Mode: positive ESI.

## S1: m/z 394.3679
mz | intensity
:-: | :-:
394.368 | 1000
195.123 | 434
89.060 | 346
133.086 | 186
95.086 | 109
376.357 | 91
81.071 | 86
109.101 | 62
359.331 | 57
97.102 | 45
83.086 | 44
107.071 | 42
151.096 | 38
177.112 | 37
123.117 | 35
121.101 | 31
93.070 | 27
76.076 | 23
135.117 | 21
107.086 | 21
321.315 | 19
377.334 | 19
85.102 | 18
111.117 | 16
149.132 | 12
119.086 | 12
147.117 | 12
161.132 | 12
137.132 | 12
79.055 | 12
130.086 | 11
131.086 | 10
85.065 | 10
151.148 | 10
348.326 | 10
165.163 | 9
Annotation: Losses from the precursor: H2O to 376.357, H2O + NH3 to 359.331. Low-mass fragments fit 133.086 C6H13O3+, 123.117 C9H15+, 121.101 C9H13+, 109.101 C8H13+, 107.071 C4H11O3+, 97.102 C7H13+, 95.086 C7H11+, 93.070 C7H9+, 89.060 C4H9O2+, 83.086 C6H11+, 81.071 C6H9+, 76.076 C3H10NO+. Often a marker: 133.086 (polyethylene glycol unit), 89.060 (polyethylene glycol unit); isomers are possible. It comes off at 783 s.

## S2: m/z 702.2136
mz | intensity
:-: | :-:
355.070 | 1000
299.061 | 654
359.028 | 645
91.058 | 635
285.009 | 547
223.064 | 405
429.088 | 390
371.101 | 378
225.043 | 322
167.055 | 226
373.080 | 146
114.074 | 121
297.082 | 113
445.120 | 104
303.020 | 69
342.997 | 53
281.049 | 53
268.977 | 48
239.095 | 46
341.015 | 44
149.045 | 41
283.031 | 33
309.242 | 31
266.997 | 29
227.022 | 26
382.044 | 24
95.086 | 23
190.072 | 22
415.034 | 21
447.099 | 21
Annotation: Likely siloxane background ion. It comes off at 784 s.

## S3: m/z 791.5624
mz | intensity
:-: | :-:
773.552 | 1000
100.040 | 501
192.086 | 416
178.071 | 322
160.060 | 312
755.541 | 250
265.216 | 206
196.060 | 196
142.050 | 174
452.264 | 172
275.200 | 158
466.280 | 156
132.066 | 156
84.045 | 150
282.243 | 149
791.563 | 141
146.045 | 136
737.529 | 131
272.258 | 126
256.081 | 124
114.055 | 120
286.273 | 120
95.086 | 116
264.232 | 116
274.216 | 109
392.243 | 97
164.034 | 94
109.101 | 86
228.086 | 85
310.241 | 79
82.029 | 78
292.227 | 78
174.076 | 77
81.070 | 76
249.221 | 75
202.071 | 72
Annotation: Low-mass fragments fit 142.050 C6H8NO3+, 132.066 C5H10NO3+, 114.055 C5H8NO2+, 109.101 C8H13+, 100.040 C4H6NO2+, 95.086 C7H11+, 84.045 C4H6NO+, 82.029 C4H4NO+, 81.070 C6H9+. Often a marker: 84.045 (glutamate or glutamine fragment); isomers are possible. It comes off at 787 s.

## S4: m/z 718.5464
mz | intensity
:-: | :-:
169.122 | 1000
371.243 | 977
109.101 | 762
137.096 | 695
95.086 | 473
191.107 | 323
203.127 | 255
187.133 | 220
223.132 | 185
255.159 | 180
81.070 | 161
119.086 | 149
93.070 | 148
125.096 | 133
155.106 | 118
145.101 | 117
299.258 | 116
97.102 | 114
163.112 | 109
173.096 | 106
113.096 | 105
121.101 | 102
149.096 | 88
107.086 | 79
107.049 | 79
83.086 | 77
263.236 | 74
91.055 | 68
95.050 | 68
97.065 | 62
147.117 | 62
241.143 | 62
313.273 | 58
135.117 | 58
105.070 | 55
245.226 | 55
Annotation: Low-mass fragments fit 173.096 C12H13O+, 169.122 C10H17O2+, 163.112 C11H15O+, 149.096 C10H13O+, 147.117 C11H15+, 145.101 C11H13+, 137.096 C9H13O+, 135.117 C10H15+, 125.096 C8H13O+, 121.101 C9H13+, 119.086 C9H11+, 113.096 C7H13O+, 109.101 C8H13+, 107.086 C8H11+, 107.049 C7H7O+, 105.070 C8H9+, 97.102 C7H13+, 97.065 C6H9O+, 95.086 C7H11+, 95.050 C6H7O+, 93.070 C7H9+, 91.055 C7H7+, 83.086 C6H11+, 81.070 C6H9+. It comes off at 788 s.

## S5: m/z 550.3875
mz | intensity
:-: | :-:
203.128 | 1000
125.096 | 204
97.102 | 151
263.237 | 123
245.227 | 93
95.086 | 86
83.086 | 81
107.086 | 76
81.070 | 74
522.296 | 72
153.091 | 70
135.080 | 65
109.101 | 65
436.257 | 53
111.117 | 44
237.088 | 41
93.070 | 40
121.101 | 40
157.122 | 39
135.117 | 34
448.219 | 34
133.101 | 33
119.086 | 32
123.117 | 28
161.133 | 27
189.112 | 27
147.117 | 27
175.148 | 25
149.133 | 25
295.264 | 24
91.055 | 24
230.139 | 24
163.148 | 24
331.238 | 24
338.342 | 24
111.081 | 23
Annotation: Low-mass fragments fit 135.080 C9H11O+, 125.096 C8H13O+, 109.101 C8H13+, 107.086 C8H11+, 97.102 C7H13+, 95.086 C7H11+, 83.086 C6H11+, 81.070 C6H9+. Candidate ion formulas, none certain: C28H57NO7P+, score 0.31; C35H52NO4+, score 0.09. It comes off at 789 s.

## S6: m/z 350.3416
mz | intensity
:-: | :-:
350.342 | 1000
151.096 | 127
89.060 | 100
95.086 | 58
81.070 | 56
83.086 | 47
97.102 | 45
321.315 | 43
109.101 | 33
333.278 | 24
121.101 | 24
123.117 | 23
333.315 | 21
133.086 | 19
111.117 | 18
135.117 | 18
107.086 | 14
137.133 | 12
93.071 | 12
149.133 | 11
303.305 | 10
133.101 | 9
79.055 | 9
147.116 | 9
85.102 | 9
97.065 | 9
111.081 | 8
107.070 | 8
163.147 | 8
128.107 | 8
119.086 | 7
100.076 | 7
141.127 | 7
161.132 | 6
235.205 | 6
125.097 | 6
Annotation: Composition C23H44NO+; not identified further. It comes off at 789 s.
Peaks: m/z 79.055 C6H7+; m/z 81.070 C6H9+; m/z 83.086 C6H11+; m/z 85.102 C6H13+; m/z 93.071 C7H9+; m/z 95.086 C7H11+; m/z 97.065 C6H9O+; m/z 97.102 C7H13+; m/z 100.076 C5H10NO+; m/z 107.086 C8H11+; m/z 109.101 C8H13+; m/z 111.081 C7H11O+; m/z 111.117 C8H15+; m/z 119.086 C9H11+; m/z 121.101 C9H13+; m/z 123.117 C9H15+; m/z 125.097 C8H13O+; m/z 128.107 C7H14NO+; m/z 133.101 C10H13+; m/z 135.117 C10H15+; m/z 137.133 C10H17+; m/z 141.127 C9H17O+; m/z 149.133 C11H17+; m/z 161.132 C12H17+; m/z 235.205 C16H27O+; m/z 303.305 C22H39+; m/z 321.315 C22H41O+; m/z 333.315 C23H41O+; m/z 350.342 C23H44NO+ (precursor)

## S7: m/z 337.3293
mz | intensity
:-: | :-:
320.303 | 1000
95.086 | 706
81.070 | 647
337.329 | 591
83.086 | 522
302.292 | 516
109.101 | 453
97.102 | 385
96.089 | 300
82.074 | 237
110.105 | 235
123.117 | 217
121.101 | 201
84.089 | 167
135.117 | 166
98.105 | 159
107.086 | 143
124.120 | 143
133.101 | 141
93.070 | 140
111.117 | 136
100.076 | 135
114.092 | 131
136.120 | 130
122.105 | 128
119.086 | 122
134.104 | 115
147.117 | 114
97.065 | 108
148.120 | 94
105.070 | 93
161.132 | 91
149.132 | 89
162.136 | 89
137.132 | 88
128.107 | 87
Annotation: Composition C22H42NO+; not identified further. The selected precursor is its M+1 isotope peak. It comes off at 791 s.

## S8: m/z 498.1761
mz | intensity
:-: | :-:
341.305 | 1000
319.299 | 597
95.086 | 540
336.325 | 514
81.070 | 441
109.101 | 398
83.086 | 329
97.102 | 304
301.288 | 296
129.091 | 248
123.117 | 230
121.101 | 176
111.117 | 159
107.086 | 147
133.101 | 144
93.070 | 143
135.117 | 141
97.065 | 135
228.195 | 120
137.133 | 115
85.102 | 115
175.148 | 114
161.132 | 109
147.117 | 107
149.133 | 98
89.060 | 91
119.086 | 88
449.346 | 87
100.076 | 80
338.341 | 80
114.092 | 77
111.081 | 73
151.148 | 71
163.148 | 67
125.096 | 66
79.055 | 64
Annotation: Low-mass fragments fit 151.148 C11H19+, 149.133 C11H17+, 137.133 C10H17+, 135.117 C10H15+, 129.091 C7H13O2+, 125.096 C8H13O+, 123.117 C9H15+, 121.101 C9H13+, 119.086 C9H11+, 114.092 C6H12NO+, 111.117 C8H15+, 111.081 C7H11O+, 109.101 C8H13+, 107.086 C8H11+, 100.076 C5H10NO+, 97.102 C7H13+, 97.065 C6H9O+, 95.086 C7H11+, 93.070 C7H9+, 89.060 C4H9O2+, 85.102 C6H13+, 83.086 C6H11+, 81.070 C6H9+, 79.055 C6H7+. It comes off at 791 s.

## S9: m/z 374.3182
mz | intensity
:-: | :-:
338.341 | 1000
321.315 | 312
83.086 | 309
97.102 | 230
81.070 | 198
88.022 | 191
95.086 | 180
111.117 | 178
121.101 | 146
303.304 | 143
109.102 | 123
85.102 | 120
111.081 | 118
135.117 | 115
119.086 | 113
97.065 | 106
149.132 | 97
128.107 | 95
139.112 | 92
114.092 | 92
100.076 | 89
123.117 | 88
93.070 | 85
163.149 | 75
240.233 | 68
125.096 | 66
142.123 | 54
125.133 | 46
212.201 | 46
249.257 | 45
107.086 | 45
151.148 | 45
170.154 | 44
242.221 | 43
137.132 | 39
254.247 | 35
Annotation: Losses from the precursor: HCl to 338.341. Low-mass fragments fit 163.149 C12H19+, 149.132 C11H17+, 142.123 C8H16NO+, 139.112 C9H15O+, 135.117 C10H15+, 128.107 C7H14NO+, 125.096 C8H13O+, 123.117 C9H15+, 121.101 C9H13+, 119.086 C9H11+, 114.092 C6H12NO+, 111.117 C8H15+, 111.081 C7H11O+, 109.102 C8H13+, 100.076 C5H10NO+, 97.102 C7H13+, 97.065 C6H9O+, 95.086 C7H11+, 93.070 C7H9+, 85.102 C6H13+, 83.086 C6H11+, 81.070 C6H9+. It comes off at 793 s.

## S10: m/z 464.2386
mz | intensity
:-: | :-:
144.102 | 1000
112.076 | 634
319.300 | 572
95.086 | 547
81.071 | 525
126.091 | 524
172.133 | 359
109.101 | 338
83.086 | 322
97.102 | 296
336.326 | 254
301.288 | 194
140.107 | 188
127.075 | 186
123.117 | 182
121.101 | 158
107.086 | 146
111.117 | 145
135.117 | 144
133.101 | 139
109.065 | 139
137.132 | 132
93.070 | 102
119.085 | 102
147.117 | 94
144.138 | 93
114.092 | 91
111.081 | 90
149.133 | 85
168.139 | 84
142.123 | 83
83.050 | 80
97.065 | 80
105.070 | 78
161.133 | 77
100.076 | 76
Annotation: Low-mass fragments fit 172.133 C9H18NO2+, 168.139 C10H18NO+, 161.133 C12H17+, 149.133 C11H17+, 147.117 C11H15+, 144.138 C8H18NO+, 144.102 C7H14NO2+, 142.123 C8H16NO+, 140.107 C8H14NO+, 137.132 C10H17+, 135.117 C10H15+, 133.101 C10H13+, 127.075 C7H11O2+, 126.091 C7H12NO+, 123.117 C9H15+, 121.101 C9H13+, 119.085 C9H11+, 114.092 C6H12NO+, 112.076 C6H10NO+, 111.117 C8H15+, 111.081 C7H11O+, 109.101 C8H13+, 109.065 C7H9O+, 107.086 C8H11+, 105.070 C8H9+, 100.076 C5H10NO+, 97.102 C7H13+, 97.065 C6H9O+, 95.086 C7H11+, 93.070 C7H9+, 83.086 C6H11+, 83.050 C5H7O+, 81.071 C6H9+. It comes off at 794 s.

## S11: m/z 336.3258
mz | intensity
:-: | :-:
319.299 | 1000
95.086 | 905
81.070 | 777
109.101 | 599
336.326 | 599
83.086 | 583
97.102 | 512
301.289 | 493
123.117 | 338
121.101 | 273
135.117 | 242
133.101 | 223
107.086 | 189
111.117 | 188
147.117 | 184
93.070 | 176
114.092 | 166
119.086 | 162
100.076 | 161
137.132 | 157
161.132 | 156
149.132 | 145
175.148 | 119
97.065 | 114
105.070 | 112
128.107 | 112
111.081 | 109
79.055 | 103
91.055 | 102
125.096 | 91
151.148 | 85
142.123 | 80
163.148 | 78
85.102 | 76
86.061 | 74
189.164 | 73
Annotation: Composition C22H42NO+; not identified further. It comes off at 794 s.
Peaks: m/z 79.055 C6H7+; m/z 81.070 C6H9+; m/z 83.086 C6H11+; m/z 85.102 C6H13+; m/z 86.061 C4H8NO+; m/z 91.055 C7H7+; m/z 93.070 C7H9+; m/z 95.086 C7H11+; m/z 97.065 C6H9O+; m/z 97.102 C7H13+; m/z 100.076 C5H10NO+; m/z 105.070 C8H9+; m/z 107.086 C8H11+; m/z 109.101 C8H13+; m/z 111.081 C7H11O+; m/z 111.117 C8H15+; m/z 114.092 C6H12NO+; m/z 119.086 C9H11+; m/z 121.101 C9H13+; m/z 123.117 C9H15+; m/z 125.096 C8H13O+; m/z 128.107 C7H14NO+; m/z 133.101 C10H13+; m/z 135.117 C10H15+; m/z 137.132 C10H17+; m/z 142.123 C8H16NO+; m/z 147.117 C11H15+; m/z 149.132 C11H17+; m/z 151.148 C11H19+; m/z 161.132 C12H17+; m/z 163.148 C12H19+; m/z 175.148 C13H19+; m/z 336.326 C22H42NO+ (precursor)

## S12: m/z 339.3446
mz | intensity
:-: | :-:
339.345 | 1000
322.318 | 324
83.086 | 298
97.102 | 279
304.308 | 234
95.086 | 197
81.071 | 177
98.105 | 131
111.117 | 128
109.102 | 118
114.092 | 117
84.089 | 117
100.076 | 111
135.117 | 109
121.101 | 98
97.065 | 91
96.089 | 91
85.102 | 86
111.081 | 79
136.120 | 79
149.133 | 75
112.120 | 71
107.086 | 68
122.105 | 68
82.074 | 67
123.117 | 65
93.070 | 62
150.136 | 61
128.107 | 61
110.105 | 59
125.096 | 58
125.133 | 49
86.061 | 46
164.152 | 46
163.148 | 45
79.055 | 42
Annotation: Composition C22H44NO+; not identified further. Likely class: Fatty Acyls. The selected precursor is its M+1 isotope peak. It comes off at 794 s.

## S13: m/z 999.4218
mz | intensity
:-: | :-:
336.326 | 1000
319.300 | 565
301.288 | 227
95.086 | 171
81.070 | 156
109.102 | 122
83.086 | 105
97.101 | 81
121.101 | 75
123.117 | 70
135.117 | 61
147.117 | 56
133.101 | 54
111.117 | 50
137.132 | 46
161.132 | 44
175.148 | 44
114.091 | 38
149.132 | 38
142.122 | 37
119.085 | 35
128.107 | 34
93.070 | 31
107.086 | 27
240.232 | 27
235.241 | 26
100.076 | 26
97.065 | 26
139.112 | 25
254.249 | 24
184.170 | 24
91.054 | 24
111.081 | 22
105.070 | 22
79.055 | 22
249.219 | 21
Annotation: Low-mass fragments fit 147.117 C11H15+, 135.117 C10H15+, 133.101 C10H13+, 123.117 C9H15+, 121.101 C9H13+, 109.102 C8H13+, 97.101 C7H13+, 95.086 C7H11+, 83.086 C6H11+, 81.070 C6H9+. It comes off at 795 s.

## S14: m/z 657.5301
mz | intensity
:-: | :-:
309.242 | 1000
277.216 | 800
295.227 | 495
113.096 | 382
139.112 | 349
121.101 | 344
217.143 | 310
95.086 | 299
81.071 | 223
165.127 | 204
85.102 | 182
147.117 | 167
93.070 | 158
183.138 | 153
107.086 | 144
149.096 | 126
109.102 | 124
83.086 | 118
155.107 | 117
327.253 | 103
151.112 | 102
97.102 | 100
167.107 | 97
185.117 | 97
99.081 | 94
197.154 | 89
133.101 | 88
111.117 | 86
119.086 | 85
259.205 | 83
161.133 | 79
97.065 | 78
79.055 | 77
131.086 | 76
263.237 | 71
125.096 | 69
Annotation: Tentative composition C38H73O8+. It comes off at 798 s.
Peaks: m/z 79.055 C6H7+; m/z 81.071 C6H9+; m/z 83.086 C6H11+; m/z 85.102 C6H13+; m/z 93.070 C7H9+; m/z 95.086 C7H11+; m/z 97.065 C6H9O+; m/z 97.102 C7H13+; m/z 99.081 C6H11O+; m/z 107.086 C8H11+; m/z 109.102 C8H13+; m/z 111.117 C8H15+; m/z 113.096 C7H13O+; m/z 119.086 C9H11+; m/z 121.101 C9H13+; m/z 125.096 C8H13O+; m/z 131.086 C10H11+; m/z 133.101 C10H13+; m/z 139.112 C9H15O+; m/z 147.117 C11H15+; m/z 149.096 C10H13O+; m/z 151.112 C10H15O+; m/z 155.107 C9H15O2+; m/z 161.133 C12H17+; m/z 165.127 C11H17O+; m/z 167.107 C10H15O2+; m/z 183.138 C11H19O2+; m/z 185.117 C10H17O3+; m/z 197.154 C12H21O2+; m/z 217.143 C11H21O4+; m/z 259.205 C18H27O+; m/z 263.237 C18H31O+; m/z 277.216 C18H29O2+; m/z 295.227 C18H31O3+; m/z 309.242 C19H33O3+; m/z 327.253 C19H35O4+

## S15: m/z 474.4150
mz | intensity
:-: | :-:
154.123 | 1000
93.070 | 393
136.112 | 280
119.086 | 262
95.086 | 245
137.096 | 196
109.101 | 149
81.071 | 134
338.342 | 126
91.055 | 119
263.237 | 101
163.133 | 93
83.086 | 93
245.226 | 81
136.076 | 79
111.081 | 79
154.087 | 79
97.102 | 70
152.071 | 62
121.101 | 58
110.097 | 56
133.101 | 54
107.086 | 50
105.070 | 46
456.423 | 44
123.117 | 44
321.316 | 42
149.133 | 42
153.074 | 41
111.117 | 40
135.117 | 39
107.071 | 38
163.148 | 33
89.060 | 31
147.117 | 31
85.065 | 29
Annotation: Tentative composition C27H56NO5+. It comes off at 798 s.
Peaks: m/z 81.071 C6H9+; m/z 83.086 C6H11+; m/z 91.055 C7H7+; m/z 93.070 C7H9+; m/z 95.086 C7H11+; m/z 97.102 C7H13+; m/z 105.070 C8H9+; m/z 107.086 C8H11+; m/z 109.101 C8H13+; m/z 110.097 C7H12N+; m/z 111.081 C7H11O+; m/z 111.117 C8H15+; m/z 119.086 C9H11+; m/z 121.101 C9H13+; m/z 123.117 C9H15+; m/z 133.101 C10H13+; m/z 136.076 C8H10NO+; m/z 136.112 C9H14N+; m/z 137.096 C9H13O+; m/z 149.133 C11H17+; m/z 152.071 C8H10NO2+; m/z 154.087 C8H12NO2+; m/z 154.123 C9H16NO+; m/z 163.133 C8H19O3+; m/z 245.226 C18H29+; m/z 338.342 C22H44NO+

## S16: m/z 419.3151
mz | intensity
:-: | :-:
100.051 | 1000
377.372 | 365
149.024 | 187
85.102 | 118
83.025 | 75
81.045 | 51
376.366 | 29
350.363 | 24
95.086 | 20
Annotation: Likely formula C26H42O4 ([M+H]+, ion C26H43O4+). It comes off at 799 s.

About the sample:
Study organism: Microbiota
MS platform: Q Exactive
Material: coral reef dissolved organic matter
Method: Q Exactive
Title: 190325 TX CU18 MCSMAC MeOH H20 FA
